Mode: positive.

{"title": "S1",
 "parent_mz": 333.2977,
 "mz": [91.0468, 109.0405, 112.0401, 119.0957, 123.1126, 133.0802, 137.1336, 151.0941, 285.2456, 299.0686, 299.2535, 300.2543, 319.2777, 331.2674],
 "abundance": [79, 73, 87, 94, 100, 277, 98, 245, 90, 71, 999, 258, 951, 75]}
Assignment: Fragments with one fitting formula: 112.0401 C5H6NO2+. No confident formula. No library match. tR 1657 s.

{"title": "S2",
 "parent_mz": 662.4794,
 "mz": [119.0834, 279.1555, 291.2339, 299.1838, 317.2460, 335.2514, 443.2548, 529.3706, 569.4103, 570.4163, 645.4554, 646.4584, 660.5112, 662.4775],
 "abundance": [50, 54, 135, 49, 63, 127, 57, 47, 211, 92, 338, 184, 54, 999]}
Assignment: Best ion formula, uncertain: C35H68NO10+. tR 1657 s.
Annotated peaks: 662.4775 precursor; 645.4554 C35H65O10+ loss of NH3; 529.3706 C29H53O8+; 317.2460 C21H33O2+; 299.1838 C16H27O5+; 291.2339 C19H31O2+; 279.1555 C16H23O4+; 119.0834 C9H11+

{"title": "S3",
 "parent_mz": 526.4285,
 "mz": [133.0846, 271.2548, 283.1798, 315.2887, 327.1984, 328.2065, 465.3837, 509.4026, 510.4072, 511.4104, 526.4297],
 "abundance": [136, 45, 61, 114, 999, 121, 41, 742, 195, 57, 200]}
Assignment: Ion C27H60NO8+, likely [M+NH4]+ of C27H56O8; structure open. Likely class: Organooxygen compounds. tR 1660 s.
Ranked candidates for C27H56O8 [M+NH4]+: CCCCCCCCCCCCCOCCOCCOCCOCCOCCOCCOCCO (0.13); CC(C)CCCCCCCCCCOCCOCCOCCOCCOCCOCCOCCO (0.08); other (0.79)
Annotated peaks: 526.4297 precursor; 509.4026 C27H57O8+ loss of NH3; 327.1984 C14H31O8+

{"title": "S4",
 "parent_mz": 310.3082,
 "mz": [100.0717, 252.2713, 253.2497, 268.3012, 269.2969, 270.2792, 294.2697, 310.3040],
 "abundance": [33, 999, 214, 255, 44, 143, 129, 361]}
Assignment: Best ion formula, uncertain: C20H40NO+. Another ion of the same compound would help confirm this. Some main peaks are unassigned, so the spectrum may be mixed. tR 1663 s.

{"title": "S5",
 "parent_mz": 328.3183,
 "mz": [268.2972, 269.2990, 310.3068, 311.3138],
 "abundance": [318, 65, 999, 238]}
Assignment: Ion C20H42NO2+, likely [M+H]+ of C20H41NO2; structure open. tR 1665 s.
Ranked candidates for C20H41NO2 [M+H]+: N-[(2S,3R)-3-hydroxyoctadecan-2-yl]acetamide, CCCCCCCCCCCCCCCC(O)C(C)NC(C)=O (0.10); N-(18-hydroxyoctadecyl)acetamide, CC(=O)NCCCCCCCCCCCCCCCCCCO (0.07); NAE 18:0, CCCCCCCCCCCCCCCCCC(=O)NCCO (0.04); other (0.79)
Annotated peaks: 310.3068 C20H40NO+ loss of H2O; 268.2972 C18H38N+ loss of C2H4O2

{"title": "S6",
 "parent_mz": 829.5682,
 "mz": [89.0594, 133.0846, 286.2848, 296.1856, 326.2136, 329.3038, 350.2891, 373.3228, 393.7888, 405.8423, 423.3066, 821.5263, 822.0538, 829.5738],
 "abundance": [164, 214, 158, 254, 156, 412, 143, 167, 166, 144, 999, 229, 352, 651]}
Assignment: Fragments with one fitting formula: 89.0594 C4H9O2+. Often a marker: 89.0594 (polyethylene glycol unit); isomers are possible. No confident formula. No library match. tR 1666 s.

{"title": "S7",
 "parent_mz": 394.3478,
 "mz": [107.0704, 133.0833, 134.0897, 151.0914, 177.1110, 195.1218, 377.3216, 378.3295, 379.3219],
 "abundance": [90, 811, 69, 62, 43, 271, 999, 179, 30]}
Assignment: Best ion formula, uncertain: C21H48NO5+. Likely class: Organooxygen compounds. tR 1669 s.
Ranked candidates for C21H44O5 [M+NH4]+: 2-[2-[2-(2-tridecoxyethoxy)ethoxy]ethoxy]ethanol, CCCCCCCCCCCCCOCCOCCOCCOCCO (0.11); other (0.89)
Annotated peaks: 377.3216 C21H45O5+ loss of NH3; 195.1218 C8H19O5+; 107.0704 C4H11O3+

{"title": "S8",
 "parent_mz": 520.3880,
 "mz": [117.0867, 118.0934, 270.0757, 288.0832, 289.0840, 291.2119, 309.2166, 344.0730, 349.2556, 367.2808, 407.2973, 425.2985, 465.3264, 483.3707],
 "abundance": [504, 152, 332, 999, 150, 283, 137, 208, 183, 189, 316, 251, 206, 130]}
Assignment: No confident formula. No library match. tR 1681 s.

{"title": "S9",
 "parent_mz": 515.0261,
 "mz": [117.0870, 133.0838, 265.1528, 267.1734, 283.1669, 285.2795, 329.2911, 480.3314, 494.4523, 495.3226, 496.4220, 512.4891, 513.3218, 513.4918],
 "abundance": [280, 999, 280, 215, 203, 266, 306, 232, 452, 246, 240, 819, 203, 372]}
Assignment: No confident formula. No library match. tR 1685 s.

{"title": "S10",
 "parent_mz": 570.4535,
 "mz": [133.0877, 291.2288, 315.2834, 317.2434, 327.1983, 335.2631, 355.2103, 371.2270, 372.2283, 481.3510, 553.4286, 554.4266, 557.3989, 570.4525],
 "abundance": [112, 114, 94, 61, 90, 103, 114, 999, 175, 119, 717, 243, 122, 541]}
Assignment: Best ion formula, uncertain: C29H64NO9+. Likely class: Organooxygen compounds. tR 1691 s.
Annotated peaks: 570.4525 precursor; 554.4266 C28H60NO9+ loss of CH4; 553.4286 C29H61O9+ loss of NH3; 371.2270 C16H35O9+; 327.1983 C14H31O8+; 291.2288 C19H31O2+

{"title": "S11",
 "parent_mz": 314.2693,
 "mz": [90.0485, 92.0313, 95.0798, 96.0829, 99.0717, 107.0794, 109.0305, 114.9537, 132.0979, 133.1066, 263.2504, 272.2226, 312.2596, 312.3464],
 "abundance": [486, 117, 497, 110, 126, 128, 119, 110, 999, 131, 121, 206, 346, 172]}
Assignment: Best ion formula, uncertain: C18H36NO3+. Some main peaks are unassigned, so the spectrum may be mixed. tR 1692 s.

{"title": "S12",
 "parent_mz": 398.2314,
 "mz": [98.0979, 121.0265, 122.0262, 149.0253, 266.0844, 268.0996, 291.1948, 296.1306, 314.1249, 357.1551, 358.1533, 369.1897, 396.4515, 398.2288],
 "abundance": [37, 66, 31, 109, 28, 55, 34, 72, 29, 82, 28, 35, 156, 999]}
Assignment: Best ion formula, uncertain: C24H32NO4+. tR 1695 s.

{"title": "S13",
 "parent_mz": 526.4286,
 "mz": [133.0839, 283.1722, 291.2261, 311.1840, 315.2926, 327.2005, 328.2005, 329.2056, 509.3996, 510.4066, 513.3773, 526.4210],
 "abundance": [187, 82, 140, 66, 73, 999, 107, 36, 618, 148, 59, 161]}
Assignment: Ion C27H60NO8+, likely [M+NH4]+ of C27H56O8; structure open. Likely class: Organooxygen compounds. tR 1700 s.
Ranked candidates for C27H56O8 [M+NH4]+: CCCCCCCCCCCC(C)OCCOCCOCCOCCOCCOCCOCCO (in silico) (0.09); CCCCCCCC(CCCCC)OCCOCCOCCOCCOCCOCCOCCO (0.05); CCCCCCCCC(CCCC)OCCOCCOCCOCCOCCOCCOCCO (0.03); CCCCCCC(CCCCCC)OCCOCCOCCOCCOCCOCCOCCO (in silico) (0.03); other (0.80)
Annotated peaks: 509.3996 C27H57O8+ loss of NH3; 327.2005 C14H31O8+; 283.1722 C12H27O7+

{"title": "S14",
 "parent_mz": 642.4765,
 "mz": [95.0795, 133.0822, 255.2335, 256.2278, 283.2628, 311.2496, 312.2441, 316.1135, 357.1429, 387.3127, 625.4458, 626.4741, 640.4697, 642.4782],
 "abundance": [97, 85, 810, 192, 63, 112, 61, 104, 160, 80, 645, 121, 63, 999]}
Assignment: Ion formula C32H68NO11+; adduct and structure open. This scan alone may not settle the call. tR 1700 s.
Annotated peaks: 642.4782 precursor; 625.4458 C32H65O11+ loss of NH3; 283.2628 C18H35O2+; 256.2278 C15H30NO2+; 255.2335 C16H31O2+

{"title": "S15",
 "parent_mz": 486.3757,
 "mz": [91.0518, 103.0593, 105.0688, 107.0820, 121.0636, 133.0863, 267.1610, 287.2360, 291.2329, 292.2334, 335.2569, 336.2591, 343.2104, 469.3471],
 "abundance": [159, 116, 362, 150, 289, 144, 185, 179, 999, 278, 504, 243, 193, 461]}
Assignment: Losses from the precursor: NH3 to 469.3471. No confident formula. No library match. tR 1702 s.

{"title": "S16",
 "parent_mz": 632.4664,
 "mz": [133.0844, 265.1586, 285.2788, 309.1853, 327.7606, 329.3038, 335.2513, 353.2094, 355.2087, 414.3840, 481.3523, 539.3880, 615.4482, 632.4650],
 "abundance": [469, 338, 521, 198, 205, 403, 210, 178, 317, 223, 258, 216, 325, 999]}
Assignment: Ranked ion formulas (unconfirmed): C34H67NO7P+ 0.38. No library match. tR 1718 s.

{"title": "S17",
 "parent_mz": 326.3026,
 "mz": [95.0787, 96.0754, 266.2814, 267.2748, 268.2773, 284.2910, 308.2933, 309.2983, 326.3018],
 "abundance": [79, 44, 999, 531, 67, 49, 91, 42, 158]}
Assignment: Ion C20H40NO2+, likely [M+H]+ of C20H39NO2; structure open. tR 1727 s.
Ranked candidates for C20H39NO2 [M+H]+: N-[(E,2S,3R)-3-hydroxyoctadec-4-en-2-yl]acetamide, CCCCCCCCCCCCCC=CC(O)C(C)NC(C)=O (0.37); other (0.63)
Annotated peaks: 326.3018 precursor; 308.2933 C20H38NO+ loss of H2O; 284.2910 C18H38NO+ loss of C2H2O; 266.2814 C18H36N+ loss of C2H4O2

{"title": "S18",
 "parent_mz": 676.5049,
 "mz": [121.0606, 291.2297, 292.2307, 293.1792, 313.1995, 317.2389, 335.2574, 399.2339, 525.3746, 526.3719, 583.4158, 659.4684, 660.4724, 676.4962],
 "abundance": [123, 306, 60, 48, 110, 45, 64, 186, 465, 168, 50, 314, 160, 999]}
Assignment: Best ion formula, uncertain: C36H70NO10+. tR 1729 s.
Annotated peaks: 676.4962 precursor; 660.4724 C35H66NO10+ loss of CH4; 659.4684 C36H67O10+ loss of NH3; 583.4158 C33H59O8+ loss of C3H11NO2; 335.2574 C21H35O3+; 313.1995 C17H29O5+; 291.2297 C19H31O2+

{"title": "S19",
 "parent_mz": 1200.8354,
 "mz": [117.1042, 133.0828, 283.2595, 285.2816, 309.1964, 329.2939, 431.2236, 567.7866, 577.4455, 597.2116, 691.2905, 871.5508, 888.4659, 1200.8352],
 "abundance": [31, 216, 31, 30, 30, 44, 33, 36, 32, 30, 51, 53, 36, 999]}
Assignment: Best ion formula, uncertain: C62H110N11O12+. tR 1732 s.
Ranked candidates for C62H111N11O13 [M+H-H2O]+: Cyclosporin C, CC=CCC(C)C(O)C1C(=O)NC(C(C)O)C(=O)N(C)CC(=O)N(C)C(CC(C)C)C(=O)NC(C(C)C)C(=O)N(C)C(CC(C)C)C(=O)NC(C)C(=O)NC(C)C(=O)N(C)C(CC(C)C)C(=O)N(C)C(CC(C)C)C(=O)N(C)C(C(C)C)C(=O)N1C (0.25); other (0.75)
Annotated peaks: 1200.8352 precursor; 691.2905 C31H43N6O12+; 329.2939 C22H37N2+

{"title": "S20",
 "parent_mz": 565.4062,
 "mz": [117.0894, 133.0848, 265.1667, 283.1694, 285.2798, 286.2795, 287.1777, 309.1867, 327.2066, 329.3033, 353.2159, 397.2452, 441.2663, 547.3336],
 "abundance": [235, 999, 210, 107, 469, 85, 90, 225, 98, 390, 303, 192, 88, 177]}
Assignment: Best ion formula, uncertain: C33H57O7+. tR 1740 s.
Annotated peaks: 329.3033 C20H41O3+; 287.1777 C22H23+; 285.2798 C18H37O2+; 283.1694 C19H23O2+; 117.0894 C6H13O2+

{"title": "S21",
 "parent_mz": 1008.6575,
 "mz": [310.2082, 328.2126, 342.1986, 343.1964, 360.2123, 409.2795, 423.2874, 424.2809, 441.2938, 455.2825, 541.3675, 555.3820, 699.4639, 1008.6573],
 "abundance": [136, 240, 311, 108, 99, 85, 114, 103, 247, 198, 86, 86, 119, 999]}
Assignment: No confident formula. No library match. tR 1751 s.

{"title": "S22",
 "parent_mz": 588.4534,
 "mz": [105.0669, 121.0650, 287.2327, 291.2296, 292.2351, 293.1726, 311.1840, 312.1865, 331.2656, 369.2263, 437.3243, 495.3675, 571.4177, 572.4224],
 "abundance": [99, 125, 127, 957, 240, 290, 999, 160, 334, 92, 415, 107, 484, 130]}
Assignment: Ion C32H62NO8+, likely [M+NH4]+ of C32H58O8; structure open. tR 1752 s.
Annotated peaks: 571.4177 C32H59O8+ loss of NH3; 495.3675 C29H51O6+ loss of C3H11NO2; 311.1840 C17H27O5+; 293.1726 C17H25O4+; 291.2296 C19H31O2+; 287.2327 C20H31O+; 121.0650 C8H9O+

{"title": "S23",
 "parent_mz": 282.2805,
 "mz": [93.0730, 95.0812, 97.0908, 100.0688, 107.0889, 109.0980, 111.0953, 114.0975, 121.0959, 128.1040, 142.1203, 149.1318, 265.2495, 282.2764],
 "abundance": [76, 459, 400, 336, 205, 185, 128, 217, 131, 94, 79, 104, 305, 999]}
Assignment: Best ion formula, uncertain: C18H36NO+. This scan alone may not settle the call. Some main peaks are unassigned, so the spectrum may be mixed. tR 1762 s.

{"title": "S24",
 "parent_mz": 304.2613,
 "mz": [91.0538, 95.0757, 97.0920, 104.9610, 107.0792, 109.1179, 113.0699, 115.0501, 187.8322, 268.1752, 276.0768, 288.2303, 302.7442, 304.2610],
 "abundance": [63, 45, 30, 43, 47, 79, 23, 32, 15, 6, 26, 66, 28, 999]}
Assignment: Best ion formula, uncertain: C18H35NNaO+. Another ion of the same compound would help confirm this. tR 1765 s.

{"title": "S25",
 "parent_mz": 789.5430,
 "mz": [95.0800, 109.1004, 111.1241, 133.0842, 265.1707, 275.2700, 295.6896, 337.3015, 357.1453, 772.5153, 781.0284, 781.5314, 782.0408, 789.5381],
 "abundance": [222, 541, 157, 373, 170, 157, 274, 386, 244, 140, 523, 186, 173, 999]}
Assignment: Losses from the precursor: NH3 to 772.5153. No confident formula. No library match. tR 1769 s.

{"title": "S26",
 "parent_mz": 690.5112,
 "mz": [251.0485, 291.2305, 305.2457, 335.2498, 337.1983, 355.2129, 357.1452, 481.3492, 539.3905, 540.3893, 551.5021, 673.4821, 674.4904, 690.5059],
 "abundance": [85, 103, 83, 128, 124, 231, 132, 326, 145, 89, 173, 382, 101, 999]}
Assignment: Best ion formula, uncertain: C37H72NO10+. tR 1781 s.
Annotated peaks: 690.5059 precursor; 673.4821 C37H69O10+ loss of NH3; 551.5021 C35H67O4+; 337.1983 C19H29O5+; 305.2457 C20H33O2+; 291.2305 C19H31O2+

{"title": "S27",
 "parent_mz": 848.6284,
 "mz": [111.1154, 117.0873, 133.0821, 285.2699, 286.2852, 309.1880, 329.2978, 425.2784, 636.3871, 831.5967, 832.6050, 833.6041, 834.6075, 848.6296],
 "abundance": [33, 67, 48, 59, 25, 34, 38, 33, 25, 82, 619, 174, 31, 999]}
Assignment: Losses from the precursor: NH3 to 831.5967. Fragments with one fitting formula: 111.1154 C8H15+. No confident formula. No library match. tR 1783 s.

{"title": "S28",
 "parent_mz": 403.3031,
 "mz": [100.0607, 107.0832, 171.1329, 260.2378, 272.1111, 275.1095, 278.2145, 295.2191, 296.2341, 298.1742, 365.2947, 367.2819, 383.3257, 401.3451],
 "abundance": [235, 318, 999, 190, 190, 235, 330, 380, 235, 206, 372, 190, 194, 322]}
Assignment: Losses from the precursor: 2 H2O to 367.2819. No confident formula. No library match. tR 1783 s.

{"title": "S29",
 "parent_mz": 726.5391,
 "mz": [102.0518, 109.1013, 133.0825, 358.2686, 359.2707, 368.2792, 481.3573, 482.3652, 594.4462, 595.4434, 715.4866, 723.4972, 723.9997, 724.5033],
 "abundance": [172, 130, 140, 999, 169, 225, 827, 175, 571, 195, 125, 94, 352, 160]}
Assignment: Fragments with one fitting formula: 109.1013 C8H13+. Ranked ion formulas (unconfirmed): C44H72NO7+ 0.35. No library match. tR 1785 s.

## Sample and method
Source: Bacteria (unidentified marine isolate)
Acquired on: micrOTOF-Q II
Preparation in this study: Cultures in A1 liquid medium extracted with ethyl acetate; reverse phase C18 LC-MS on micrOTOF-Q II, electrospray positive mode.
Extract: ethyl acetate
Method: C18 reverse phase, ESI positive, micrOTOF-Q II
Material: bacterial culture extract
Insecticidal activity class: C
Medium: A1 liquid medium
Dataset: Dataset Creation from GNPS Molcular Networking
